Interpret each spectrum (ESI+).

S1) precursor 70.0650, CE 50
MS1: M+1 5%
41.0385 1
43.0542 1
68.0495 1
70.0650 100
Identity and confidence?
Ion formula C4H8N+; adduct and structure open. Possibly formed in the source. It comes off at 726 s.
Annotated peaks: 41.0385 = C3H5+; 43.0542 = C3H7+; 70.0650 = C4H8N+ (precursor)

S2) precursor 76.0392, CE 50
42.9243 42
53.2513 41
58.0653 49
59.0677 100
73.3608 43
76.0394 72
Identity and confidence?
Tentative composition C2H6NO2+. Much of the strong signal is not assigned to this ion. It comes off at 726 s.

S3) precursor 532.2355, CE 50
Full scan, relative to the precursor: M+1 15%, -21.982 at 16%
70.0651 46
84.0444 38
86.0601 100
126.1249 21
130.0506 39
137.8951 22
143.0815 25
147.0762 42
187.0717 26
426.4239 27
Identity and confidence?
Tentative composition C20H34N7O10+. It comes off at 727 s.
Ranked candidates for C20H33N7O10 [M+H]+: NC(=O)CCC(NC(=O)C(CCC(N)=O)NC(=O)C(CCC(N)=O)NC(=O)C(N)CCC(=O)O)C(=O)O (in silico) (0.11); not listed (0.89)
Annotated peaks: 70.0651 = C4H8N+; 84.0444 = C4H6NO+; 86.0601 = C4H8NO+; 130.0506 = C5H8NO3+; 143.0815 = C6H11N2O2+; 147.0762 = C5H11N2O3+

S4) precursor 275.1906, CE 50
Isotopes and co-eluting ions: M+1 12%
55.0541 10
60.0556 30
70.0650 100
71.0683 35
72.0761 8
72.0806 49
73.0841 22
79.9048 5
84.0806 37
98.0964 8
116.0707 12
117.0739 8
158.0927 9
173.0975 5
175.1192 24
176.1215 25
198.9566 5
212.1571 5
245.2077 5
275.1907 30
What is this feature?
Likely formula C11H23N5O3 ([M+H]+, ion C11H24N5O3+). Class: Carboxylic acids and derivatives. What was isolated is the M+1 isotope of that ion. It comes off at 728 s.

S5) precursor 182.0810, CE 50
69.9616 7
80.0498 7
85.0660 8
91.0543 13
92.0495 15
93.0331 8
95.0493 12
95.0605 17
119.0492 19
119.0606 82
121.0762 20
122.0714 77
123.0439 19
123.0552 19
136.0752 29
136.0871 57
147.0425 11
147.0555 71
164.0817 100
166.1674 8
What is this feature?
Ion formula C9H12NO3+; adduct and structure open. Much of the strong signal is not assigned to this ion. The spectrum may be mixed. It comes off at 728 s.

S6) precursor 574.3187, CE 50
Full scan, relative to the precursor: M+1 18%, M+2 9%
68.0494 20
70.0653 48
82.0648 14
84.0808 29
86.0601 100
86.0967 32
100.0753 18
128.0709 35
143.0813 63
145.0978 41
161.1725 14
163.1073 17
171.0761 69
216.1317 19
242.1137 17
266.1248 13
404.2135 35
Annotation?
Likely formula C24H43N7O9 ([M+H]+, ion C24H44N7O9+). It comes off at 728 s.
Annotated peaks: 68.0494 = C4H6N+; 70.0653 = C4H8N+; 82.0648 = C5H8N+; 84.0808 = C5H10N+; 86.0601 = C4H8NO+; 86.0967 = C5H12N+; 100.0753 = C5H10NO+; 128.0709 = C6H10NO2+; 143.0813 = C6H11N2O2+; 145.0978 = C6H13N2O2+; 163.1073 = C6H15N2O3+; 171.0761 = C7H11N2O3+; 242.1137 = C10H16N3O4+; 266.1248 = C11H16N5O3+; 404.2135 = C16H30N5O7+

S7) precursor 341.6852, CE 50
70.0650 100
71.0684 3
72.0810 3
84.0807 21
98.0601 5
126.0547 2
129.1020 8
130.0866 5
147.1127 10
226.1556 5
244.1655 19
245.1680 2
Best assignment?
By mass alone: 129.1020 C6H13N2O+, 84.0807 C5H10N+, 70.0650 C4H8N+. Often a marker: 84.0807 (lysine or pipecolate immonium), 70.0650 (proline immonium); isomers are possible. The spectrum may be mixed. It comes off at 728 s.

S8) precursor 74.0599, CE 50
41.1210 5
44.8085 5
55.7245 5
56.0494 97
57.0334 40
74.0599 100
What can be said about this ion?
Likely formula C3H7NO ([M+H]+, ion C3H8NO+). It comes off at 729 s.
Ranked candidates for C3H7NO [M+H]+: Aminoacetone, CC(=O)CN (0.39); Propanamide, CCC(N)=O (0.09); 2-aminoprop-2-en-1-ol, C=C(N)CO (0.03); not listed (0.49)
Annotated peaks: 56.0494 = C3H6N+; 57.0334 = C3H5O+; 74.0599 = C3H8NO+ (precursor)

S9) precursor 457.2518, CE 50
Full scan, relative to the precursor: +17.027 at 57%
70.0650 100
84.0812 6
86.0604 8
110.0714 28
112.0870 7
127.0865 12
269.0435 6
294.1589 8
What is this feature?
By mass alone: 127.0865 C6H11N2O+, 112.0870 C5H10N3+, 110.0714 C5H8N3+, 86.0604 C4H8NO+, 84.0812 C5H10N+, 70.0650 C4H8N+. Often a marker: 110.0714 (histidine immonium), 70.0650 (proline immonium); isomers are possible. It comes off at 729 s.

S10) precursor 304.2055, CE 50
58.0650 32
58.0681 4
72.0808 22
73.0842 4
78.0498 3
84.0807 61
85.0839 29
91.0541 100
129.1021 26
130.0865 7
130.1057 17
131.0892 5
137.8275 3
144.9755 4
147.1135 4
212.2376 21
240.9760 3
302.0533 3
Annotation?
Likely formula C13H26N4O4 ([M+H]+, ion C13H27N4O4+). What was isolated is the M+1 isotope of that ion. The spectrum may be mixed. It comes off at 729 s.

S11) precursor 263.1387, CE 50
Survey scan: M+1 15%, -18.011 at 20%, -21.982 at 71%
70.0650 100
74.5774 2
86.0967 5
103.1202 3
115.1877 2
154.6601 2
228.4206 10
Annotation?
Likely formula C14H18N2O3 ([M+H]+, ion C14H19N2O3+). It comes off at 729 s.
Annotated peaks: 70.0650 = C4H8N+; 86.0967 = C5H12N+

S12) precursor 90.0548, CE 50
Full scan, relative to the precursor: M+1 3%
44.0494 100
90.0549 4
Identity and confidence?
Likely formula C3H7NO2 ([M+H]+, ion C3H8NO2+). A better scan would help confirm this. It comes off at 729 s.
Ranked candidates for C3H7NO2 [M+H]+: Alanine, CC(N)C(=O)O (0.31); not listed (0.69)
Annotated peaks: 44.0494 = C2H6N+; 90.0549 = C3H8NO2+ (precursor)

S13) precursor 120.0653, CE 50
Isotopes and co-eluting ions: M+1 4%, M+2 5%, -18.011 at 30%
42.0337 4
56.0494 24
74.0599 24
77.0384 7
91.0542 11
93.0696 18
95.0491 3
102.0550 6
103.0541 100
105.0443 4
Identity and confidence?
Ion formula C4H10NO3+; adduct and structure open. It comes off at 730 s.

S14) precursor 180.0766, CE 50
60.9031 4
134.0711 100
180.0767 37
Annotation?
Likely formula C8H9N3O2 ([M+H]+, ion C8H10N3O2+). A better scan would help confirm this. It comes off at 730 s.
Ranked candidates for C8H9N3O2 [M+H]+: 5,6,7,8-tetrahydropyrido[3,4-b]pyrazine-7-carboxylic acid, O=C(O)C1Cc2nccnc2CN1 (0.34); not listed (0.66)
Annotated peaks: 134.0711 = C7H8N3+; 180.0767 = C8H10N3O2+ (precursor)

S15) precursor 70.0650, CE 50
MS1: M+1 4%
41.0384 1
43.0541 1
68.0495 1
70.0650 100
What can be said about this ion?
Ion formula C4H8N+; adduct and structure open. Possibly formed in the source. It comes off at 730 s.
Annotated peaks: 41.0384 = C3H5+; 43.0541 = C3H7+; 70.0650 = C4H8N+ (precursor)

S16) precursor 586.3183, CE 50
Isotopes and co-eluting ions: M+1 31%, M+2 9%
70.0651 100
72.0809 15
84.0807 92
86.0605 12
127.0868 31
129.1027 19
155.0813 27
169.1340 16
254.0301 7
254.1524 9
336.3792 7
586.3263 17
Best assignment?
Likely formula C25H43N7O9 ([M+H]+, ion C25H44N7O9+). It comes off at 730 s.
Annotated peaks: 70.0651 = C4H8N+; 72.0809 = C4H10N+; 84.0807 = C5H10N+; 86.0605 = C4H8NO+; 127.0868 = C6H11N2O+; 129.1027 = C6H13N2O+; 155.0813 = C7H11N2O2+; 169.1340 = C9H17N2O+

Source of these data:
Sample origin: Escherichia coli
Mass spectrometer: Thermo Orbitrap Exploris 240
Strain: clinical isolate
Time: 2 h
Material: culture supernatant
Treatment: untreated growth control
Dataset: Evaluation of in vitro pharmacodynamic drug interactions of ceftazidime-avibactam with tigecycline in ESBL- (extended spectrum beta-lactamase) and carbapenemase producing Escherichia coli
